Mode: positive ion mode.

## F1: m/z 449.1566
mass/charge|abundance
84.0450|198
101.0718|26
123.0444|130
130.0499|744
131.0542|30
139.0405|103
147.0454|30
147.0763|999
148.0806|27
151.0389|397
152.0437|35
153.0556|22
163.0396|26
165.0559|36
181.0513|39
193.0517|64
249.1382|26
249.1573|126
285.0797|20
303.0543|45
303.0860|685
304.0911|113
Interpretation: Likely formula C21H24N2O9 ([M+H]+, ion C21H25N2O9+). Retention 78 s.
Assigned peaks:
- 84.0450 C4H6NO+
- 123.0444 C7H7O2+
- 130.0499 C5H8NO3+
- 147.0763 C5H11N2O3+
- 151.0389 C8H7O3+
- 303.0860 C16H15O6+
Structure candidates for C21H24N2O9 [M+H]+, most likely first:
- NC(=O)CCC(NCc1c(O)cc(O)c2c1OC(c1ccc(O)c(O)c1)C(O)C2)C(=O)O (in silico), p=0.15
- none of these, p=0.85

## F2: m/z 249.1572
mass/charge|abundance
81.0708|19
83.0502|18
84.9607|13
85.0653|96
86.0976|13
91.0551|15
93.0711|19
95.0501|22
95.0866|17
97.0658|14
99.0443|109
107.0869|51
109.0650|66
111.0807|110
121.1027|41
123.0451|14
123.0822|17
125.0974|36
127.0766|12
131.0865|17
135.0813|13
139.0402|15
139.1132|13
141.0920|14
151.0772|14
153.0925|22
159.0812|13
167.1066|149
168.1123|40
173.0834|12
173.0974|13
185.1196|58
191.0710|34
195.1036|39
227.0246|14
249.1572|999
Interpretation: Composition C12H22N2NaO2+; not identified further. A better scan would help confirm this. Retention 79 s.
Assigned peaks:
- 81.0708 C6H9+
- 83.0502 C5H7O+
- 85.0653 C5H9O+
- 91.0551 C7H7+
- 95.0501 C6H7O+
- 97.0658 C6H9O+
- 99.0443 C5H7O2+
- 109.0650 C7H9O+
- 111.0807 C7H11O+
- 131.0865 C10H11+
- 141.0920 C8H13O2+
- 167.1066 C10H15O2+
- 249.1572 C12H22N2NaO2+ (precursor)
Structure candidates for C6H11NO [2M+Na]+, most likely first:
- N-Formylpiperidine, O=CN1CCCCC1, p=0.09
- 3-(2-methylpropyl)aziridin-2-one, CC(C)CC1NC1=O, p=0.03
- none of these, p=0.88

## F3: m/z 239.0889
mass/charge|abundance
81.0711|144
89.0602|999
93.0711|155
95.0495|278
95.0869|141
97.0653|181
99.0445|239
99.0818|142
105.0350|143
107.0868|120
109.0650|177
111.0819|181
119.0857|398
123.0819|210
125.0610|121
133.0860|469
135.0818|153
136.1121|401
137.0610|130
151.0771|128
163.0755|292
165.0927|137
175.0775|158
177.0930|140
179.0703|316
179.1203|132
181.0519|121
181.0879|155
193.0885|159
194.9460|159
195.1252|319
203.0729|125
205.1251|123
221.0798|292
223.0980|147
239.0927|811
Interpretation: Small ions: 133.0860 C6H13O3+, 109.0650 C7H9O+, 99.0445 C5H7O2+, 97.0653 C6H9O+, 95.0495 C6H7O+, 89.0602 C4H9O2+. Commonly read as 133.0860 (polyethylene glycol unit), 89.0602 (polyethylene glycol unit), though other structures fit. No formula scored well. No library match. Retention 73 s.

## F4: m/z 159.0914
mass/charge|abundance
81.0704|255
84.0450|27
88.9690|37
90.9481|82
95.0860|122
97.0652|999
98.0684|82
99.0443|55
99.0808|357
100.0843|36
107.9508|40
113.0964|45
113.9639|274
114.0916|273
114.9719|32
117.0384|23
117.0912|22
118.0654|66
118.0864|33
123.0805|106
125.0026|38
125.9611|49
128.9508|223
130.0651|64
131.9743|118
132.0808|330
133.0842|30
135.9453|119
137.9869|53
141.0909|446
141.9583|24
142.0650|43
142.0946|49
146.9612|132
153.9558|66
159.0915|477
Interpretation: Ion formula probably C10H11N2+. A better scan would help confirm this. Some main peaks are unassigned, so the spectrum may be mixed. Retention 67 s.

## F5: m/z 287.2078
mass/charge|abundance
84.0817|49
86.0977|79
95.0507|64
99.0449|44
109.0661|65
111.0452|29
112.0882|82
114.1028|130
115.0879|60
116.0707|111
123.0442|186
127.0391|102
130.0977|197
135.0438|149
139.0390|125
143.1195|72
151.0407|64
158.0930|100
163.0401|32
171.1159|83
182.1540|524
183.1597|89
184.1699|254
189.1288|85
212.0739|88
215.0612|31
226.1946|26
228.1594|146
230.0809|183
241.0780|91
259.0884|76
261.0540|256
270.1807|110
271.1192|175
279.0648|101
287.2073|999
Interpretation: Mass differences fit NH3 to 270.1807. Small ions: 130.0977 C5H12N3O+, 116.0707 C5H10NO2+, 114.1028 C5H12N3+. No formula scored well. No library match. Retention 71 s.

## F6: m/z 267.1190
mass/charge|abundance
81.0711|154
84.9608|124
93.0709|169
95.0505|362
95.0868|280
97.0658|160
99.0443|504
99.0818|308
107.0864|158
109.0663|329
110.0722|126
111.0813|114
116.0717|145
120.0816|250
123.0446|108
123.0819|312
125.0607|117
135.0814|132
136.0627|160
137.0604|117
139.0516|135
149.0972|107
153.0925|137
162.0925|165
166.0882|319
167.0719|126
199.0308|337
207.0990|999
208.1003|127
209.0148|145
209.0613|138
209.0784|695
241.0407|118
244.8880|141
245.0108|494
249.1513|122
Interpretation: Mass differences fit C2H4O2 to 207.0990. Small ions: 107.0864 C8H11+, 99.0443 C5H7O2+. No formula scored well. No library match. Retention 73 s.

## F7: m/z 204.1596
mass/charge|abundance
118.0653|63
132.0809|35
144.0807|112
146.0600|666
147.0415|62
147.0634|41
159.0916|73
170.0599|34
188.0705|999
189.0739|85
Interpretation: Ion formula probably C10H22NO3+. A better scan would help confirm this. Some main peaks are unassigned, so the spectrum may be mixed. Retention 74 s.

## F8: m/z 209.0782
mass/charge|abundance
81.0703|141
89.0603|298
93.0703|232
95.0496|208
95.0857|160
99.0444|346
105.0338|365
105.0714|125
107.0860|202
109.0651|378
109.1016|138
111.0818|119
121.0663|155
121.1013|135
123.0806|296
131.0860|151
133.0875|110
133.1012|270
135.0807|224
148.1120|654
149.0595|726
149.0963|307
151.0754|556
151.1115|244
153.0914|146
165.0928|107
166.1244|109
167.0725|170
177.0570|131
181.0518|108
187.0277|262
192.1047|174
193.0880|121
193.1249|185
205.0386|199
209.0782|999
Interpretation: Ion formula probably C9H14NaO4+. A better scan would help confirm this. Retention 68 s.

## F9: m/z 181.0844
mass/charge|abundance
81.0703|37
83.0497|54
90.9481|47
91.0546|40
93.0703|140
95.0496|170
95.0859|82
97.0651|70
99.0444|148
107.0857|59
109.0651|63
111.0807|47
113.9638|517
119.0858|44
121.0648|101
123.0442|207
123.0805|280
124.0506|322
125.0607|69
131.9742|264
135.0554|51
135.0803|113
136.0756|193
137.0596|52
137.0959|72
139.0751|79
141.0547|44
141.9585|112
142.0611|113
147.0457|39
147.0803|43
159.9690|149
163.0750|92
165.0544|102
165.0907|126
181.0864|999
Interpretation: Likely formula C10H12O3 ([M+H]+, ion C10H13O3+). Retention 70 s.
Assigned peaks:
- 81.0703 C6H9+
- 83.0497 C5H7O+
- 91.0546 C7H7+
- 93.0703 C7H9+
- 95.0496 C6H7O+
- 95.0859 C7H11+
- 97.0651 C6H9O+
- 99.0444 C5H7O2+
- 107.0857 C8H11+
- 109.0651 C7H9O+
- 111.0807 C7H11O+
- 119.0858 C9H11+
- 121.0648 C8H9O+
- 123.0442 C7H7O2+
- 125.0607 C7H9O2+
- 137.0596 C8H9O2+
- 137.0959 C9H13O+
- 139.0751 C8H11O2+
- 141.0547 C7H9O3+
- 163.0750 C10H11O2+
- 165.0544 C9H9O3+
- 181.0864 C10H13O3+ (precursor)

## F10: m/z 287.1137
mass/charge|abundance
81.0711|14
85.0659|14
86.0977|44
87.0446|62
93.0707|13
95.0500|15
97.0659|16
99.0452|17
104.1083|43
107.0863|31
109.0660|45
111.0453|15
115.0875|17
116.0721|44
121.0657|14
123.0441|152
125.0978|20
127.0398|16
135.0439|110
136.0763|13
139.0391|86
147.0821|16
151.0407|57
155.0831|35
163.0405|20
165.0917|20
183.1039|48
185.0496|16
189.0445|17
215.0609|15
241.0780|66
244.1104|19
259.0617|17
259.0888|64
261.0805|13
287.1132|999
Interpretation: Small ions: 165.0917 C10H13O2+, 139.0391 C7H7O3+, 136.0763 C8H10NO+, 127.0398 C6H7O3+, 123.0441 C7H7O2+, 107.0863 C8H11+, 93.0707 C7H9+, 87.0446 C4H7O2+. Ranked ion formulas (unconfirmed): C14H15N4O3+ 0.15. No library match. Retention 81 s.

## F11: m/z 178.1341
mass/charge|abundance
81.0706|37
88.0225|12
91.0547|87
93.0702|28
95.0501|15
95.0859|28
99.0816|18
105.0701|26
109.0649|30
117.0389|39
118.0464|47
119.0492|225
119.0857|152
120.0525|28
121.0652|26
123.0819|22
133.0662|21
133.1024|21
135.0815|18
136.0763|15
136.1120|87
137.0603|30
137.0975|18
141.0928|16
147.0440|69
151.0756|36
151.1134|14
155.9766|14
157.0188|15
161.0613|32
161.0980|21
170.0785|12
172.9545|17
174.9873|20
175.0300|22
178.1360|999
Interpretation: Small ions: 136.1120 C9H14N+, 121.0652 C8H9O+, 119.0857 C9H11+, 109.0649 C7H9O+, 105.0701 C8H9+, 95.0859 C7H11+, 93.0702 C7H9+, 91.0547 C7H7+, 81.0706 C6H9+. Commonly read as 91.0547 (benzyl or tropylium), though other structures fit. No formula scored well. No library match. Retention 70 s.

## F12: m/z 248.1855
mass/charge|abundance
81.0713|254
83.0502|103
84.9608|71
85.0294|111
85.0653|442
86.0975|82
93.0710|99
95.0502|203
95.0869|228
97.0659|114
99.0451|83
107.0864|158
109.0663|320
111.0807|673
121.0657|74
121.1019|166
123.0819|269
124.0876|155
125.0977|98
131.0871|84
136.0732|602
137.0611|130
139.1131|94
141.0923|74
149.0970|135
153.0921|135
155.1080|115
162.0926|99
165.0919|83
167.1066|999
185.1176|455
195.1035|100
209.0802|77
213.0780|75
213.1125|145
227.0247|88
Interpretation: Ion formula probably C12H26NO4+. Retention 71 s.
Assigned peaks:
- 83.0502 C5H7O+
- 85.0294 C4H5O2+
- 85.0653 C5H9O+
- 107.0864 C8H11+
- 111.0807 C7H11O+
- 121.0657 C8H9O+
- 149.0970 C10H13O+
- 153.0921 C9H13O2+
- 167.1066 C10H15O2+
- 185.1176 C10H17O3+

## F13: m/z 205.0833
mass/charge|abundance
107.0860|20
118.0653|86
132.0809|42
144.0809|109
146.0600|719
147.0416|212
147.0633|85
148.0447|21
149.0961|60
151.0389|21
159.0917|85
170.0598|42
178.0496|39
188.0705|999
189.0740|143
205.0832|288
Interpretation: Ion formula probably C10H14NaO3+. Some main peaks are unassigned, so the spectrum may be mixed. Retention 82 s.

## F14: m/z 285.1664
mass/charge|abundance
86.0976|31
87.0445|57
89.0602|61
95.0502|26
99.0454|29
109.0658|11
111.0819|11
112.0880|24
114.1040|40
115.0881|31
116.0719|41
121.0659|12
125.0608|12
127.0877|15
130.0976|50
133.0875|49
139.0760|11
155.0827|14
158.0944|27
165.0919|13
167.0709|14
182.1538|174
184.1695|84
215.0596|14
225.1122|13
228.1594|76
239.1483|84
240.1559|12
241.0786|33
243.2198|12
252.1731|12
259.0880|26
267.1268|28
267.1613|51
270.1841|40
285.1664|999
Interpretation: Small ions: 130.0976 C5H12N3O+, 89.0602 C4H9O2+, 87.0445 C4H7O2+. Commonly read as 89.0602 (polyethylene glycol unit), though other structures fit. No formula scored well. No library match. Retention 69 s.

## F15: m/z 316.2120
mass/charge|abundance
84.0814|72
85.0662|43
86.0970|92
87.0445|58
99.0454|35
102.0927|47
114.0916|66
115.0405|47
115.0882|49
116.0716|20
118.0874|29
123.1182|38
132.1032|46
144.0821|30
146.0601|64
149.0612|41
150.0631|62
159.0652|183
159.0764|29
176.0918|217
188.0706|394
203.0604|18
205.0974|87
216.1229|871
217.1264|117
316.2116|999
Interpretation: Likely formula C16H29NO5 ([M+H]+, ion C16H30NO5+). A better scan would help confirm this. Retention 68 s.
Assigned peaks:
- 84.0814 C5H10N+
- 86.0970 C5H12N+
- 87.0445 C4H7O2+
- 114.0916 C6H12NO+
- 146.0601 C9H8NO+
- 159.0652 C7H11O4+
- 176.0918 C7H14NO4+
- 216.1229 C10H18NO4+
- 316.2116 C16H30NO5+ (precursor)
Structure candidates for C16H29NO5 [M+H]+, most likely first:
- COC(=O)CCC(=O)OCCN1C(C)(C)CC(O)CC1(C)C, p=0.44
- C=C(CC(=O)OC)OOCCN1C(C)(C)CC(O)CC1(C)C, p=0.05
- COC(=O)CCC(=O)OCCN1C(C)(C)CCC(O)C1(C)C, p=0.03
- none of these, p=0.48

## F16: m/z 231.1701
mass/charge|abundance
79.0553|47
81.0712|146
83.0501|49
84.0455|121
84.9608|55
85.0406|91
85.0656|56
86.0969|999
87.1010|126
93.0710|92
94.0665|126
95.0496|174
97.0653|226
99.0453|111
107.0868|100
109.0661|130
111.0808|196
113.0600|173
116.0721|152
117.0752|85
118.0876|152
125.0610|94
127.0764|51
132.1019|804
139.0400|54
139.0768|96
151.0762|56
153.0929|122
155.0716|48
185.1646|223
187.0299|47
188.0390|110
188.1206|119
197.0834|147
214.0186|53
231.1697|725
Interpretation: Likely formula C11H22N2O3 ([M+H]+, ion C11H23N2O3+). Likely class: Carboxylic acids and derivatives. Retention 68 s.
Assigned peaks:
- 83.0501 C5H7O+
- 85.0406 C3H5N2O+
- 85.0656 C5H9O+
- 86.0969 C5H12N+
- 95.0496 C6H7O+
- 97.0653 C6H9O+
- 111.0808 C7H11O+
- 113.0600 C6H9O2+
- 127.0764 C7H11O2+
- 132.1019 C6H14NO2+
- 185.1646 C10H21N2O+
- 231.1697 C11H23N2O3+ (precursor)
Structure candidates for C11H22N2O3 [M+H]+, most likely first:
- 2-(5-aminopentanoylamino)-4-methylpentanoic acid, CC(C)CC(NC(=O)CCCCN)C(=O)O, p=0.21
- Valylleucine, CC(C)CC(NC(=O)C(N)C(C)C)C(=O)O, p=0.06
- none of these, p=0.73

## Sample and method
Listed for the study as a whole: Homo sapiens, environmental samples
Instrument: Orbitrap (Q-Exactive)
Preparation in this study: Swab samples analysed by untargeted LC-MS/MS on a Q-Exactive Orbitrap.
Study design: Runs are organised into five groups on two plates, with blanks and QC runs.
Material: swab
